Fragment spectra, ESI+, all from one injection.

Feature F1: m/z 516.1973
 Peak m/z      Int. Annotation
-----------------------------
 146.0627         8
 156.0806         6 C11H10N+
 168.0684         8
 313.1186       100 C17H17N2O4+
 314.1235        18
 319.1216         6
 329.1045         7
 339.1010        13 C23H15O3+
 340.1006         8
 514.2729        10
ID: Tentative composition C25H30N3O9+. Estimated probability 0.61. It comes off at 2.9 min.
Ranked candidates for C25H29N3O9 [M+H]+: CC(=O)NC1C(Oc2ccc([N+](=O)[O-])cc2C(=O)C=Cc2ccc(N(C)C)cc2)OC(CO)C(O)C1O (0.39); not listed (0.61)

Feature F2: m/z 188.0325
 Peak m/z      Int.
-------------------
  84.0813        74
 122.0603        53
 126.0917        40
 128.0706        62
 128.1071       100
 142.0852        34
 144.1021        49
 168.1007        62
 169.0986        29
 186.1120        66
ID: Unassigned. It comes off at 0.2 min.

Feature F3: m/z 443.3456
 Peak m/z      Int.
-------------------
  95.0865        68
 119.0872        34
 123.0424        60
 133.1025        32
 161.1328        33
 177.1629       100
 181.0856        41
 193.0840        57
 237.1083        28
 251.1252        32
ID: Small ions: 161.1328 C12H17+. It comes off at 7.5 min.

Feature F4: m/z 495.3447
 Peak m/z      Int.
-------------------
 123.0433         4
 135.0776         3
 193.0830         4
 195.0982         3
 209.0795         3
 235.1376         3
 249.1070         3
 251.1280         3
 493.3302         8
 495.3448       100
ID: Tentative composition C30H48NaO4+. It comes off at 6.8 min.

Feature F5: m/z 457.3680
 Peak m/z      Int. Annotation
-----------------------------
  95.0860        45  C7H11+
 119.0859        42  C9H11+
 135.1167        35 C10H15+
 147.1161        39 C11H15+
 159.1204        34
 173.1326        50 C13H17+
 175.1486        61 C13H19+
 215.1795        31 C16H23+
 229.1939       100
 241.1962        60 C18H25+
ID: C30H49O3+; most likely C30H48O3 as [M+H]+. No structure assigned. Estimated probability 0.94. It comes off at 6.9 min.

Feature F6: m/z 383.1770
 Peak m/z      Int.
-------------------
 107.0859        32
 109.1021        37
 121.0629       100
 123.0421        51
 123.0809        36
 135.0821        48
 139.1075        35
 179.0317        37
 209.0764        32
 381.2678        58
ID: Small ions: 123.0809 C8H11O+, 107.0859 C8H11+. It comes off at 6.1 min.

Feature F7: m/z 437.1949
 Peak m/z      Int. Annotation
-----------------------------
 109.1017        13  C8H13+
 119.0866        14  C9H11+
 135.0834        12
 147.1173         9 C11H15+
 163.0745         8
 173.1320         9 C13H17+
 175.1497        12
 177.1681         8
 207.0988         9 C10H16NaO3+
 437.1950       100 C24H30NaO6+ precursor
ID: Tentative composition C24H30NaO6+. Estimated probability 0.55. It comes off at 5.9 min.

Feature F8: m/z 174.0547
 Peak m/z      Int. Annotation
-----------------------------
  84.9601         5
  90.9022         3
 128.0500       100 C9H6N+ loss of CH2O2
 129.0518        14
 138.9481         4
 146.0597        35 C9H8NO+ loss of CO
 147.0618         5
 150.0150         6
 152.9573         4
 156.9642         5
ID: [M+H]+ of C10H7NO2; best candidate, uncertain: 2-quinolinecarboxylic acid, O=C(O)c1ccc2ccccc2n1. Estimated probability 0.64. It comes off at 1.5 min.
Ranked candidates for C10H7NO2 [M+H]+: 2-quinolinecarboxylic acid, O=C(O)c1ccc2ccccc2n1 (0.64); not listed (0.36)

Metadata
Organism: Rhinoceros unicornis
MS platform: maXis
Study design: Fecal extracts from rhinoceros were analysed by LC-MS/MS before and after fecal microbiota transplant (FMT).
Method: maXis C18 UHPLC positive
Extract: methanol
Material: feces
Dataset: SD Zoo - Rhino FMT - Maxis
MassIVE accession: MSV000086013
